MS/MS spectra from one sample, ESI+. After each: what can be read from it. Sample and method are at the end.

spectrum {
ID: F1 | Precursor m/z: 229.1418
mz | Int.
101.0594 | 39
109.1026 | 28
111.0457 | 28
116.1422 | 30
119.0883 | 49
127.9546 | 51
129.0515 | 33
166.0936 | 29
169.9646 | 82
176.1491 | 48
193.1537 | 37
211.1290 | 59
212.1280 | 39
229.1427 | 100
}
Tentative composition C12H21O4+. This spectrum alone may not be enough to confirm it. Much of the strong signal is not assigned to this ion. tR 10.9 min.

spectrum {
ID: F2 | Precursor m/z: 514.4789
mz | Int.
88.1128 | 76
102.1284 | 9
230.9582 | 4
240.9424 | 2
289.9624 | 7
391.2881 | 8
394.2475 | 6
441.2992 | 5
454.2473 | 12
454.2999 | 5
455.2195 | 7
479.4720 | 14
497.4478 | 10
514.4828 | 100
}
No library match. No formula scored well. Small ions: 102.1284 C6H16N+, 88.1128 C5H14N+. tR 10.9 min.

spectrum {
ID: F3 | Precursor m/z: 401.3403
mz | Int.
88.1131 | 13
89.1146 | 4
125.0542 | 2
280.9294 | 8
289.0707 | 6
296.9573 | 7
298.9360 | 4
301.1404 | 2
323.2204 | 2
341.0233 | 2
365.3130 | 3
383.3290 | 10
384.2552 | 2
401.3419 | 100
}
Tentative composition C27H45O2+. This spectrum alone may not be enough to confirm it. tR 11.1 min.

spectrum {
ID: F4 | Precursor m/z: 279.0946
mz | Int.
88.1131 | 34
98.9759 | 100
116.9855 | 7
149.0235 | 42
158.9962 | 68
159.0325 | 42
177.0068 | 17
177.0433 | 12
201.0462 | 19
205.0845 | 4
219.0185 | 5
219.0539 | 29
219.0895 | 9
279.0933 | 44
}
Ion formula C18H16OP+; adduct and structure open. Much of the strong signal is not assigned to this ion. tR 11.3 min.

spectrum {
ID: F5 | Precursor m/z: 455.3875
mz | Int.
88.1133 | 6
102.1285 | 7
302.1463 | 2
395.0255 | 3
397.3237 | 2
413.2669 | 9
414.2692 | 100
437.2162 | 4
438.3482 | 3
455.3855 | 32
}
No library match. No formula scored well. Small ions: 102.1285 C6H16N+, 88.1133 C5H14N+. tR 12.0 min.

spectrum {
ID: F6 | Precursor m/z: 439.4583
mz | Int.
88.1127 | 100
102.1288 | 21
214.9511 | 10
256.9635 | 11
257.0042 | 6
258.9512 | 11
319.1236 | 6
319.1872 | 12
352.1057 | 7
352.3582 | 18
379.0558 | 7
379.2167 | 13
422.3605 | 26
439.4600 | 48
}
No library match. No formula scored well. Small ions: 102.1288 C6H16N+, 88.1127 C5H14N+. tR 12.3 min.

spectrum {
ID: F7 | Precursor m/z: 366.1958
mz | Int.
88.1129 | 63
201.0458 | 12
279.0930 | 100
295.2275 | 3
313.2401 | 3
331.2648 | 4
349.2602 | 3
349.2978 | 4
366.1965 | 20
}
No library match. Candidate ion formulas, none certain: C25H24N3+ (60% of fragment height); C24H29ClN+ (65% of fragment height). Small ions: 88.1129 C5H14N+. tR 12.7 min.

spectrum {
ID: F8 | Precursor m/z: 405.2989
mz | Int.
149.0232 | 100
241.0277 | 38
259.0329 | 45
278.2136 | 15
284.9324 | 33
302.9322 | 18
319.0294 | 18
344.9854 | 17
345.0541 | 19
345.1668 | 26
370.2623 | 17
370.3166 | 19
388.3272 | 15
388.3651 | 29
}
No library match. No formula scored well. Precursor loses H2O + NH3 to 370.2623. tR 12.8 min.

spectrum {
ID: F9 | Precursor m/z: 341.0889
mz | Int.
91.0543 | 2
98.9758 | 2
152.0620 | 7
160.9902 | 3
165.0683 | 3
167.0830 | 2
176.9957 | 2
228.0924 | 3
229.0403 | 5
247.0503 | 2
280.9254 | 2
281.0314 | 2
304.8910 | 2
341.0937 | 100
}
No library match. No formula scored well. Small ions: 91.0543 C7H7+. Commonly read as 91.0543 (benzyl or tropylium), though other structures fit. tR 13.9 min.

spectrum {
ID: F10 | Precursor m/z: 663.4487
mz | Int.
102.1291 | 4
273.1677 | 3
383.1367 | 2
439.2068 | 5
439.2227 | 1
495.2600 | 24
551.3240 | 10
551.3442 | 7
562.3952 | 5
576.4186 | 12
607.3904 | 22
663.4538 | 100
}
Tentative composition C42H64O4P+. This spectrum alone may not be enough to confirm it. tR 16.7 min.

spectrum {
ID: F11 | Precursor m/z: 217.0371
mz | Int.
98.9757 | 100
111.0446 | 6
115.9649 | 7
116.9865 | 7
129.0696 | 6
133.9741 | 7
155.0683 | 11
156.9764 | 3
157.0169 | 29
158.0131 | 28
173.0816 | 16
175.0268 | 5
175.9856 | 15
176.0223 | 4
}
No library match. Candidate ion formulas, none certain: C8H10ClN2O3+ (49% of fragment height). Precursor loses C2H4O2 to 157.0169. Small ions: 111.0446 C6H7O2+. tR 16.8 min.

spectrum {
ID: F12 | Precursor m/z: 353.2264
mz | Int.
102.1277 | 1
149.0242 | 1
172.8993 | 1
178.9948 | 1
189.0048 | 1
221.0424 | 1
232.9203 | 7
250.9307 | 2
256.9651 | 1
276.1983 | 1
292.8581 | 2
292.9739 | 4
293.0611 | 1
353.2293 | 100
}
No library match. No formula scored well. Small ions: 102.1277 C6H16N+. tR 16.9 min.

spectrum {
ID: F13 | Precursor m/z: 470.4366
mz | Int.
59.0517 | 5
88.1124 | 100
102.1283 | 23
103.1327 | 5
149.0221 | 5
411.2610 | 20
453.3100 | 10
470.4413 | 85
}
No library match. Candidate ion formulas, none certain: C32H56NO+ (49% of fragment height). Top candidate: [M+H]+ of C32H55NO. Under C32H56NO+: main product ions: 102.1283 C6H16N+, 88.1124 C5H14N+. tR 17.2 min.

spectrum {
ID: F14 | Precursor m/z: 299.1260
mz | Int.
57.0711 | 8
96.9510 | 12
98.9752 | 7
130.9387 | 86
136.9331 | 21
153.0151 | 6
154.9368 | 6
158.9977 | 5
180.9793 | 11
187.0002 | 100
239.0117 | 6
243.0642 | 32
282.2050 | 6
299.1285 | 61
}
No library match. No formula scored well. Precursor loses C4H8 to 243.0642. Small ions: 57.0711 C4H9+. tR 18.3 min.

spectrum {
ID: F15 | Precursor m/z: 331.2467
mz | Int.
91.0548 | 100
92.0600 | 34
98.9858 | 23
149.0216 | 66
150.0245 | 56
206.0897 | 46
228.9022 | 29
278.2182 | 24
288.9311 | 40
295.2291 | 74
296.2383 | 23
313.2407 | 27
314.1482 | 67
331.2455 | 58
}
Tentative composition C18H35O5+. Much of the strong signal is not assigned to this ion. tR 18.3 min.

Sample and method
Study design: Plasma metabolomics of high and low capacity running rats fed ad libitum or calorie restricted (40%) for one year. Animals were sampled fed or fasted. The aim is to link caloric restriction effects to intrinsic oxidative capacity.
Run type: standard
Material: lipid standards
Method: reversed phase LC-QTOF
Data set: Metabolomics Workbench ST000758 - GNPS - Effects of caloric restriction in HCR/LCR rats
Keywords: Metabolomics Workbench, ST000758, MS analysis
